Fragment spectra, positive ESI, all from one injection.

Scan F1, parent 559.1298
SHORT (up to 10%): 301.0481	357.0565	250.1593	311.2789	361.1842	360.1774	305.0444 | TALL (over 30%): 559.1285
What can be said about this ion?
Best ion formula, uncertain: C26H25ClN6NaO3S+. This scan alone may not settle the call. Confidence 0.69. RT 6.2 min.
Chance of each structure for C26H25ClN6O3S [M+Na]+: N#CCCN(C1CCCC1)S(=O)(=O)c1ccc(Nc2ncc3c(n2)-c2ccc(Cl)cc2NC(=O)C3)cc1 (0.08); [C-]#[N+]CCN(C1CCCC1)S(=O)(=O)c1ccc(Nc2ncc3c(n2)-c2ccc(Cl)cc2NC(=O)C3)cc1 (0.03); something else (0.89)

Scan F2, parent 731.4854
SHORT (up to 10%): 419.2140	729.4671	433.2245	538.4882	644.0107	559.4664	313.2594	535.4720 [C34H63O4+]	176.9713	299.2498 | MEDIUM (10 to 30%): 731.4816 [precursor]	537.4887 [C34H65O4+] | TALL (over 30%): 194.9840
What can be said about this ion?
Best ion formula, uncertain: C37H73NaO10P+. RT 6.3 min.

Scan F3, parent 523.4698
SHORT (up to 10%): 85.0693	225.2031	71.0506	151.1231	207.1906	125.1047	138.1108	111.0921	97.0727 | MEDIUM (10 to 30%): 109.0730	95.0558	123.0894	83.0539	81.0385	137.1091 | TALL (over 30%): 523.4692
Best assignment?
Small ions: 151.1231 C9H15N2+, 111.0921 C6H11N2+. RT 6.4 min.

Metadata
Sample origin: Micrococcus sp.
Instrument: impact HD
Preparation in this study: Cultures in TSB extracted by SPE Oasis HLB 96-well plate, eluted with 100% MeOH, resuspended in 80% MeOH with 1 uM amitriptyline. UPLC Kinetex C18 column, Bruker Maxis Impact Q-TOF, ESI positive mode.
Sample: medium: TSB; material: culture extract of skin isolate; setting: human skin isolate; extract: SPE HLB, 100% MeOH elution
Dataset: Human Skin Microbiome Isolates
